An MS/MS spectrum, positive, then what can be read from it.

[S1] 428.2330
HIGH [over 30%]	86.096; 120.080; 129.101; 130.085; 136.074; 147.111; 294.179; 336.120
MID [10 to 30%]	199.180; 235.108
Fragments with one fitting formula: 86.096 C5H12N+. Commonly read as 86.096 (leucine or isoleucine immonium), though other structures fit. No confident formula. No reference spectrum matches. RT = 3.7 min

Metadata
Source given for the study: food metagenome
Mass spectrometer: maXis
Study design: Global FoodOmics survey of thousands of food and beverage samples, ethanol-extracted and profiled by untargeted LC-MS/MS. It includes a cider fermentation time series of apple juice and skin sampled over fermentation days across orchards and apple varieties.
This injection: extract: ethanol-water; method: C18 reverse phase, positive ESI, maXis Impact HD; material: food
Project: GFOP - Food - Plate1-26;28
